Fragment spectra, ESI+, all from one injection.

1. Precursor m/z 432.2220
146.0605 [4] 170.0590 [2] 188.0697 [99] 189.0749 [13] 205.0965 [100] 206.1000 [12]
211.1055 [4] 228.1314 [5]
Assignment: Tentatively CC(C)CC(NC(=O)C(N)CC(N)=O)C(=O)NC(Cc1c[nH]c2ccccc12)C(=O)O or a related isomer (C21H29N5O5, [M+H]+). Likely class: Polypeptides. Estimated probability 0.52. It comes off at 1.0 min.
Peak assignments: 205.0965: C11H13N2O2+; 188.0697: C11H10NO2+; 146.0605: C9H8NO+
Structure candidates for C21H29N5O5 [M+H]+, most likely first: CC(C)CC(NC(=O)C(N)CC(N)=O)C(=O)NC(Cc1c[nH]c2ccccc12)C(=O)O, p=23%; CCC(C)C(NC(=O)C(N)CC(N)=O)C(=O)NC(Cc1c[nH]c2ccccc12)C(=O)O, p=7%; not listed, p=70%

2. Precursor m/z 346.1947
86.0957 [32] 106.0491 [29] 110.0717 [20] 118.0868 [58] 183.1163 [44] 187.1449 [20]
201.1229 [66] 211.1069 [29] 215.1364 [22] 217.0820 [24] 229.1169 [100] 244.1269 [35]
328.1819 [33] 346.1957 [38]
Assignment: Tentatively Glu-Val-Val, CC(C)C(NC(=O)C(NC(=O)C(N)CCC(=O)O)C(C)C)C(=O)O or a related isomer (C15H27N3O6, [M+H]+). Estimated probability 0.50. It comes off at 1.3 min.
Peak assignments: 346.1957: C15H28N3O6+ (precursor); 244.1269: C10H18N3O4+ (loss of C5H10O2); 229.1169: C10H17N2O4+ (loss of C5H11NO2); 217.0820: C8H13N2O5+ (loss of C7H15NO); 215.1364: C10H19N2O3+ (loss of C5H9NO3); 211.1069: C10H15N2O3+ (loss of C5H13NO3); 201.1229: C9H17N2O3+ (loss of C6H11NO3); 187.1449: C9H19N2O2+ (loss of C6H9NO4); 183.1163: C14H15+ (loss of CH13N3O6); 118.0868: C5H12NO2+; 110.0717: C5H8N3+; 106.0491: C3H8NO3+; 86.0957: C5H12N+
Structure candidates for C15H27N3O6 [M+H]+, most likely first: Glu-Val-Val, CC(C)C(NC(=O)C(NC(=O)C(N)CCC(=O)O)C(C)C)C(=O)O, p=36%; not listed, p=64%

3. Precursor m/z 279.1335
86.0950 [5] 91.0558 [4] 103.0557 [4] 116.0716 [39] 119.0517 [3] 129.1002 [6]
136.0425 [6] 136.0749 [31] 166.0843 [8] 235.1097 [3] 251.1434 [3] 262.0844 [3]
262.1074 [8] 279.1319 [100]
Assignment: Likely tyrosyl-proline, NC(Cc1ccc(O)cc1)C(=O)N1CCCC1C(=O)O or a close isomer (C14H18N2O4, [M+H]+). Likely class: Carboxylic acids and derivatives. Estimated probability 0.75. It comes off at 0.9 min.
Peak assignments: 279.1319: C14H19N2O4+ (precursor); 262.1074: C14H16NO4+ (loss of NH3); 235.1097: C12H15N2O3+ (loss of C2H4O); 166.0843: C9H12NO2+ (loss of C5H7NO2); 136.0749: C8H10NO+ (loss of C6H9NO3); 129.1002: C6H13N2O+ (loss of C8H6O3); 116.0716: C5H10NO2+ (loss of C9H9NO2); 103.0557: C8H7+ (loss of C6H12N2O4); 91.0558: C7H7+ (loss of C7H12N2O4); 86.0950: C5H12N+ (loss of C9H7NO4)
Structure candidates for C14H18N2O4 [M+H]+, most likely first: tyrosyl-proline, NC(Cc1ccc(O)cc1)C(=O)N1CCCC1C(=O)O, p=43%; not listed, p=57%

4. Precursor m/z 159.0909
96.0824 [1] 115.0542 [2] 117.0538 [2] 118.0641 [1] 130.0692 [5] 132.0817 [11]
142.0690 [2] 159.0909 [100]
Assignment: C10H11N2+; most likely C10H10N2 as [M+H]+. No structure assigned. Estimated probability 0.81. It comes off at 1.1 min.
Peak assignments: 159.0909: C10H11N2+ (precursor); 132.0817: C9H10N+ (loss of HCN); 118.0641: C8H8N+ (loss of C2H3N); 115.0542: C9H7+ (loss of CH4N2)
Structure candidates for C10H10N2 [M+H]+, most likely first: 1,2,3,4-tetrahydropyrrolo[2,3-b]indole, c1ccc2c3c([nH]c2c1)NCC3, p=15%; not listed, p=85%

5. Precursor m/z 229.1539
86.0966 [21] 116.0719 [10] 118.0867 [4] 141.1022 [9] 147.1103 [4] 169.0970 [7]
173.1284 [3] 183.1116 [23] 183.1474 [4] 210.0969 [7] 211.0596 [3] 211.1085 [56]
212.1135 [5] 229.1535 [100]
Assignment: Best ion formula, uncertain: C11H21N2O3+. Likely class: Carboxylic acids and derivatives. Estimated probability 0.69. It comes off at 0.8 min.
Peak assignments: 229.1535: C11H21N2O3+ (precursor); 183.1474: C10H19N2O+ (loss of CH2O2); 183.1116: C9H15N2O2+ (loss of C2H6O); 173.1284: C8H17N2O2+ (loss of C3H4O); 169.0970: C8H13N2O2+ (loss of C3H8O); 141.1022: C7H13N2O+ (loss of C4H8O2); 118.0867: C5H12NO2+ (loss of C6H9NO); 116.0719: C5H10NO2+ (loss of C6H11NO); 86.0966: C5H12N+ (loss of C6H9NO3)
Structure candidates for C11H20N2O3 [M+H]+, most likely first: H-Ile-Pro-OH, CCC(C)C(N)C(=O)N1CCCC1C(=O)O, p=12%; Leucylproline, CC(C)CC(N)C(=O)N1CCCC1C(=O)O, p=11%; not listed, p=77%

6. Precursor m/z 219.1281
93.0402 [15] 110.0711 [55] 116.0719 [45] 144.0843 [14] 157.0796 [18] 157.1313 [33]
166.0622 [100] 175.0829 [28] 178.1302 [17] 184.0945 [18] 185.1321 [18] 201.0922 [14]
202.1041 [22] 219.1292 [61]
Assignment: No annotation. It comes off at 0.9 min.

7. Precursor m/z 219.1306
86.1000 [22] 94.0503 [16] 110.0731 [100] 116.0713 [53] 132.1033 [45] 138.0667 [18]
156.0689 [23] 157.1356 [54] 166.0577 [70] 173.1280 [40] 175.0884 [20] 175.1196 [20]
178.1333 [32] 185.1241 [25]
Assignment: Unknown. It comes off at 0.8 min.

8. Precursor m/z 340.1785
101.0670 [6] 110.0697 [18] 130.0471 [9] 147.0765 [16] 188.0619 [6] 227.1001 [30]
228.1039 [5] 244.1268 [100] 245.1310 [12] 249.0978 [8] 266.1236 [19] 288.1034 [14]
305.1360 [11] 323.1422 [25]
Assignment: Best ion formula, uncertain: C18H22N5O2+. This scan alone may not settle the call. Much of the strong signal is not assigned to this ion. It comes off at 1.1 min.

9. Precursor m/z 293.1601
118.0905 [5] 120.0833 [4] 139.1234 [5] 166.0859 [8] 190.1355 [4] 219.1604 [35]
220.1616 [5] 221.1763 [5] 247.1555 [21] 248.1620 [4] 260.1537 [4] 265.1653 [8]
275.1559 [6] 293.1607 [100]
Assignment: Best ion formula, uncertain: C14H21N4O3+. This scan alone may not settle the call. Estimated probability 0.75. It comes off at 1.2 min.
Peak assignments: 293.1607: C14H21N4O3+ (precursor); 265.1653: C13H21N4O2+ (loss of CO); 247.1555: C13H19N4O+ (loss of CH2O2); 221.1763: C12H21N4+ (loss of C2O3); 219.1604: C12H19N4+ (loss of C2H2O3); 166.0859: C9H12NO2+ (loss of C5H9N3O); 139.1234: C8H15N2+ (loss of C6H6N2O3)

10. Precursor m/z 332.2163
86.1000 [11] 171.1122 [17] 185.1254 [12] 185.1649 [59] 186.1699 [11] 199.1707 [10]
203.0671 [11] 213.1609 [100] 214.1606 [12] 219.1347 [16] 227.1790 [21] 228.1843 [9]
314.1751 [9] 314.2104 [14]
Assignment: C15H30N3O5+; most likely C15H29N3O5 as [M+H]+. No structure assigned. This scan alone may not settle the call. Estimated probability 0.80. It comes off at 1.1 min.
Peak assignments: 314.2104: C15H28N3O4+ (loss of H2O); 219.1347: C9H19N2O4+ (loss of C6H11NO); 213.1609: C11H21N2O2+ (loss of C4H9NO3); 203.0671: C7H11N2O5+ (loss of C8H19N); 199.1707: C12H23O2+ (loss of C3H7N3O3); 185.1649: C10H21N2O+ (loss of C5H9NO4); 171.1122: C8H15N2O2+ (loss of C7H15NO3)
Structure candidates for C15H29N3O5 [M+H]+, most likely first: Leu-Val-Thr, CC(C)CC(N)C(=O)NC(C(=O)NC(C(=O)O)C(C)O)C(C)C, p=11%; Ile-Val-Thr, CCC(C)C(N)C(=O)NC(C(=O)NC(C(=O)O)C(C)O)C(C)C, p=6%; not listed, p=83%

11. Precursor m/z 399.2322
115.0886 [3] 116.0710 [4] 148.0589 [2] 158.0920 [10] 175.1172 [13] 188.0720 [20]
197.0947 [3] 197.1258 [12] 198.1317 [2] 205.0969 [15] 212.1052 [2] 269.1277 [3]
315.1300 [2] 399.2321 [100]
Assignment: By mass alone: 116.0710 C5H10NO2+. It comes off at 1.1 min.

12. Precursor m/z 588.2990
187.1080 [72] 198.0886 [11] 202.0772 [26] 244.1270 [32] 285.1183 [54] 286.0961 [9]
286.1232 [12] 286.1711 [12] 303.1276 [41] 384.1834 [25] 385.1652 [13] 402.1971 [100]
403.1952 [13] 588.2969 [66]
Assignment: Best ion formula, uncertain: C24H42N7O10+. Estimated probability 0.78. It comes off at 1.3 min.
Peak assignments: 588.2969: C24H42N7O10+ (precursor); 286.1711: C8H24N5O6+; 187.1080: C8H15N2O3+

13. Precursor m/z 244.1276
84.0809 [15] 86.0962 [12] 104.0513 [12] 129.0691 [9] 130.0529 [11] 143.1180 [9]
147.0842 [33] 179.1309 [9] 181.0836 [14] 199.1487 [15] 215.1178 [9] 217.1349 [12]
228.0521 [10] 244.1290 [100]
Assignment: By mass alone: 86.0962 C5H12N+, 84.0809 C5H10N+. It comes off at 1.3 min.

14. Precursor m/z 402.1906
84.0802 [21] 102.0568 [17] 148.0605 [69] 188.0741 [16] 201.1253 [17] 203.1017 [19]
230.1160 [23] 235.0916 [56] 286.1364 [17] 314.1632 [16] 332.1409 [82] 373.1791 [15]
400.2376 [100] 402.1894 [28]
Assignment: By mass alone: 84.0802 C5H10N+. It comes off at 1.3 min.

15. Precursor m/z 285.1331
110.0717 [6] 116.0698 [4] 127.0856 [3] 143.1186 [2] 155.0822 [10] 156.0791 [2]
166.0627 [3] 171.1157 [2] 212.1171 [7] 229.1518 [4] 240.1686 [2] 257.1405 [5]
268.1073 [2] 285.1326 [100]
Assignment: Tentatively CYCLO(-HIS-PHE), O=C1NC(Cc2cnc[nH]2)C(=O)NC1Cc1ccccc1 or a related isomer (C15H16N4O2, [M+H]+). Estimated probability 0.60. It comes off at 1.1 min.
Peak assignments: 285.1326: C15H17N4O2+ (precursor); 268.1073: C15H14N3O2+ (loss of NH3); 257.1405: C14H17N4O+ (loss of CO); 212.1171: C13H14N3+ (loss of C2H3NO2); 171.1157: C13H15+ (loss of C2H2N4O2); 166.0627: C7H8N3O2+ (loss of C8H9N); 156.0791: C11H10N+ (loss of C4H7N3O2); 155.0822: C7H11N2O2+ (loss of C8H6N2); 127.0856: C6H11N2O+ (loss of C9H6N2O); 116.0698: C5H10NO2+ (loss of C10H7N3); 110.0717: C5H8N3+ (loss of C10H9NO2)
Structure candidates, most likely first: CYCLO(-HIS-PHE), O=C1NC(Cc2cnc[nH]2)C(=O)NC1Cc1ccccc1 as [M+H]+, p=60%; Phe-his, NC(Cc1ccccc1)C(=O)NC(Cc1cnc[nH]1)C(=O)O as [M+H-H2O]+, p=3%; not listed, p=37%

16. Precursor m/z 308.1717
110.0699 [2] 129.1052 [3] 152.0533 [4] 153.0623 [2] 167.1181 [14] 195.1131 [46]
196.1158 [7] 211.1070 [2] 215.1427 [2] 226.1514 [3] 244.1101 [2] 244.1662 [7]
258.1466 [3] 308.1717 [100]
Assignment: C14H22N5O3+; most likely C14H21N5O3 as [M+H]+. No structure assigned. This scan alone may not settle the call. Estimated probability 0.74. It comes off at 0.8 min.
Peak assignments: 308.1717: C14H22N5O3+ (precursor); 244.1101: C13H14N3O2+ (loss of CH8N2O); 211.1070: C10H15N2O3+ (loss of C4H7N3); 195.1131: C10H15N2O2+ (loss of C4H7N3O); 167.1181: C9H15N2O+ (loss of C5H7N3O2); 110.0699: C5H8N3+ (loss of C9H14N2O3)

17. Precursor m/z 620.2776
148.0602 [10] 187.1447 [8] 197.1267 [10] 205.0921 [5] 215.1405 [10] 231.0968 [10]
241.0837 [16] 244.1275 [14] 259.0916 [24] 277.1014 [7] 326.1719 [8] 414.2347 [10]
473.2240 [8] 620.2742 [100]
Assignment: C25H42N5O13+; most likely C25H41N5O13 as [M+H]+. No structure assigned. Likely class: Polypeptides. This scan alone may not settle the call. Estimated probability 0.91. It comes off at 1.1 min.
Peak assignments: 620.2742: C25H42N5O13+ (precursor); 259.0916: C10H15N2O6+; 231.0968: C9H15N2O5+; 205.0921: C6H13N4O4+; 187.1447: C9H19N2O2+

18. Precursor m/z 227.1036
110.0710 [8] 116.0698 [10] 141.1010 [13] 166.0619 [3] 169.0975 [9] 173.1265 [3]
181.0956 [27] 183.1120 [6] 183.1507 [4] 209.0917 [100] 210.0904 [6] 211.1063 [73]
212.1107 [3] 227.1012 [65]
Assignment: Best ion formula, uncertain: C10H15N2O4+. Estimated probability 0.66. It comes off at 0.9 min.
Peak assignments: 227.1012: C10H15N2O4+ (precursor); 209.0917: C10H13N2O3+ (loss of H2O); 183.1120: C9H15N2O2+ (loss of CO2); 181.0956: C9H13N2O2+ (loss of CH2O2); 169.0975: C8H13N2O2+ (loss of C2H2O2); 141.1010: C7H13N2O+ (loss of C3H2O3); 116.0698: C5H10NO2+ (loss of C5H5NO2)
Structure candidates for C10H14N2O4 [M+H]+, most likely first: Cyclo(Pro-Glu), O=C(O)CCC1NC(=O)C2CCCN2C1=O, p=35%; not listed, p=65%

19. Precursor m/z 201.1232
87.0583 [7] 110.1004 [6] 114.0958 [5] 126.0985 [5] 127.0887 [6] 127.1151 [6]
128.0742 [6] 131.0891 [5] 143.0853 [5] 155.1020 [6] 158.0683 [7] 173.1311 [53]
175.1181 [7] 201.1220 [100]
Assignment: Ion formula C9H17N2O3+; adduct and structure open. This scan alone may not settle the call. It comes off at 1.3 min.

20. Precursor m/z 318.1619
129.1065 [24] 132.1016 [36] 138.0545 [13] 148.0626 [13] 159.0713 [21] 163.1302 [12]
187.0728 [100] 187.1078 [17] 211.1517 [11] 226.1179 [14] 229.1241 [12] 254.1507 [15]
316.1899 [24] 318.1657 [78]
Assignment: Best ion formula, uncertain: C13H24N3O6+. This scan alone may not settle the call. Estimated probability 0.69. It comes off at 1.3 min.
Peak assignments: 318.1657: C13H24N3O6+ (precursor); 254.1507: C12H20N3O3+ (loss of CH2O2 + H2O); 226.1179: C10H16N3O3+ (loss of C3H8O3); 187.1078: C8H15N2O3+ (loss of C5H9NO3); 187.0728: C7H11N2O4+ (loss of C6H13NO2); 138.0545: C7H8NO2+ (loss of C6H16N2O4); 132.1016: C6H14NO2+ (loss of C7H10N2O4)
Structure candidates for C13H23N3O6 [M+H]+, most likely first: Glu-Gly-Ile, CCC(C)C(NC(=O)CNC(=O)C(N)CCC(=O)O)C(=O)O, p=11%; Glu-Gly-Leu, CC(C)CC(NC(=O)CNC(=O)C(N)CCC(=O)O)C(=O)O, p=3%; not listed, p=86%

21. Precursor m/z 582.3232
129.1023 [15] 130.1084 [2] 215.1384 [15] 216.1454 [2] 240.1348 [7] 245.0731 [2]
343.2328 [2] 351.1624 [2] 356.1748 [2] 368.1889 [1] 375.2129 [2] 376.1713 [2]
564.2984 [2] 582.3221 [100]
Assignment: C26H44N7O8+; most likely C26H43N7O8 as [M+H]+. No structure assigned. Estimated probability 0.81. It comes off at 1.0 min.
Peak assignments: 582.3221: C26H44N7O8+ (precursor); 356.1748: C11H26N5O8+; 240.1348: C11H18N3O3+; 216.1454: C8H18N5O2+; 215.1384: C10H19N2O3+; 129.1023: C6H13N2O+
Structure candidates for C26H43N7O8 [M+H]+, most likely first: CC(C)C(NC(=O)C1CCCN1C(=O)C(CCCCN)NC(=O)C(CCC(N)=O)NC(=O)C1CCC(=O)N1)C(=O)O (in silico), p=15%; not listed, p=85%

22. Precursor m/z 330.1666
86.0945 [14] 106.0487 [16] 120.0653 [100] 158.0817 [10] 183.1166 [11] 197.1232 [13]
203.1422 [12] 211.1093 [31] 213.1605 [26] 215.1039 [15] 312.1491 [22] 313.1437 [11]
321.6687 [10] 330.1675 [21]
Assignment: Best ion formula, uncertain: C14H24N3O6+. This scan alone may not settle the call. Estimated probability 0.72. It comes off at 1.3 min.
Peak assignments: 330.1675: C14H24N3O6+ (precursor); 215.1039: C9H15N2O4+ (loss of C5H9NO2); 213.1605: C11H21N2O2+ (loss of C3H3NO4); 211.1093: C10H15N2O3+ (loss of C4H9NO3); 158.0817: C7H12NO3+ (loss of C7H12N2O3); 120.0653: C4H10NO3+; 106.0487: C3H8NO3+; 86.0945: C5H12N+

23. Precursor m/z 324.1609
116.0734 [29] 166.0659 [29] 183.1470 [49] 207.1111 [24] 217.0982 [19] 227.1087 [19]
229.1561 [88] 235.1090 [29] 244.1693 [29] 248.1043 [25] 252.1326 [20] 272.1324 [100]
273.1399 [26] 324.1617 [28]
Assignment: No annotation. It comes off at 1.3 min.

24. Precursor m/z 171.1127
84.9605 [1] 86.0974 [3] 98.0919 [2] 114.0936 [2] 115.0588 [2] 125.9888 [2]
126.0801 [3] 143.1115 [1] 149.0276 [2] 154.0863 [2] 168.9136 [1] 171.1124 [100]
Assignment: Best ion formula, uncertain: C8H15N2O2+. Possibly formed in the source. It comes off at 1.2 min.

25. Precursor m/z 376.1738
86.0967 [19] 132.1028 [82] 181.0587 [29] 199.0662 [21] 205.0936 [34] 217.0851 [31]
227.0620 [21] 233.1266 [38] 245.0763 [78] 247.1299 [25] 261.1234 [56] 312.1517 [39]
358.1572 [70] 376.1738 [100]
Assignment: Losses from the precursor: C5H7NO3 to 247.1299. By mass alone: 86.0967 C5H12N+. It comes off at 1.1 min.

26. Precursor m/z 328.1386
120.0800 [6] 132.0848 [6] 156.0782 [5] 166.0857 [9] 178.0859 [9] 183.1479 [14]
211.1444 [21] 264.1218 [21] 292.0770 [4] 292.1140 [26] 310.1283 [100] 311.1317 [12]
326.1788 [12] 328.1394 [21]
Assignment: C15H22NO7+; most likely C15H21NO7 as [M+H]+. No structure assigned. Estimated probability 0.78. It comes off at 0.8 min.
Peak assignments: 328.1394: C15H22NO7+ (precursor); 310.1283: C15H20NO6+ (loss of H2O); 264.1218: C14H18NO4+ (loss of CH2O2 + H2O); 178.0859: C10H12NO2+ (loss of C5H10O5); 166.0857: C9H12NO2+ (loss of C6H10O5); 120.0800: C8H10N+

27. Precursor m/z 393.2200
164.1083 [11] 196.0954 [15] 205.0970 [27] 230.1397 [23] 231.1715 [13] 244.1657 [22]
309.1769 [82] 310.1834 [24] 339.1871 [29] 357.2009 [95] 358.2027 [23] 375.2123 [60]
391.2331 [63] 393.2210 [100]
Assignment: Best ion formula, uncertain: C17H33N2O8+. This scan alone may not settle the call. Estimated probability 0.88. It comes off at 1.1 min.
Peak assignments: 393.2210: C17H33N2O8+ (precursor); 375.2123: C17H31N2O7+ (loss of H2O); 357.2009: C17H29N2O6+ (loss of 2 H2O); 310.1834: C13H28NO7+ (loss of C4H5NO); 231.1715: C11H23N2O3+ (loss of C6H10O5); 230.1397: C11H20NO4+ (loss of C6H13NO4); 205.0970: C11H13N2O2+ (loss of C6H20O6); 196.0954: C10H14NO3+ (loss of C7H19NO5); 164.1083: C10H14NO+

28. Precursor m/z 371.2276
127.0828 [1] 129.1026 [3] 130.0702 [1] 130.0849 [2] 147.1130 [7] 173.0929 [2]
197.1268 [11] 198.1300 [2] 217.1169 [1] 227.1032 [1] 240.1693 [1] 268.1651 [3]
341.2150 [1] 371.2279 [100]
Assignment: Best ion formula, uncertain: C17H31N4O5+. Estimated probability 0.52. It comes off at 0.9 min.
Peak assignments: 371.2279: C17H31N4O5+ (precursor); 341.2150: C16H29N4O4+ (loss of CH2O); 268.1651: C13H22N3O3+ (loss of C4H9NO2); 240.1693: C12H22N3O2+ (loss of C5H9NO3); 227.1032: C10H15N2O4+ (loss of C7H16N2O); 217.1169: C9H17N2O4+ (loss of C8H14N2O); 197.1268: C10H17N2O2+ (loss of C7H14N2O3); 173.0929: C7H13N2O3+ (loss of C10H18N2O2); 147.1130: C6H15N2O2+; 130.0849: C6H12NO2+; 129.1026: C6H13N2O+

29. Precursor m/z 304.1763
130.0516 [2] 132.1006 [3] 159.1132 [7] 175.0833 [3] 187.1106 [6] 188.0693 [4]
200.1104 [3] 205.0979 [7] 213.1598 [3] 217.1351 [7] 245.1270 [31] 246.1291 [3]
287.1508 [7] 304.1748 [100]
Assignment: Tentatively N=C(N)NCCCC1NC(=O)C(Cc2ccccc2)NC1=O or a related isomer (C15H21N5O2, [M+H]+). Likely class: Carboxylic acids and derivatives. This scan alone may not settle the call. Estimated probability 0.69. It comes off at 1.1 min.
Peak assignments: 304.1748: C15H22N5O2+ (precursor); 287.1508: C15H19N4O2+ (loss of NH3); 245.1270: C14H17N2O2+ (loss of CH5N3); 217.1351: C13H17N2O+ (loss of C2H5N3O); 205.0979: C11H13N2O2+ (loss of C4H9N3); 188.0693: C11H10NO2+ (loss of C4H12N4); 159.1132: C7H15N2O2+ (loss of C8H7N3); 132.1006: C6H14NO2+ (loss of C9H8N4)
Structure candidates for C15H21N5O2 [M+H]+, most likely first: N=C(N)NCCCC1NC(=O)C(Cc2ccccc2)NC1=O, p=69%; not listed, p=31%

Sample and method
Species: Staphylococcus epidermidis
Mass spectrometer: maXis
Material: bacterial culture supernatant extract
Setting: healthy human skin isolate
Extract: methanol
Medium: Tryptic Soy Broth
Data set: Staphylococcus healthy skin isolates
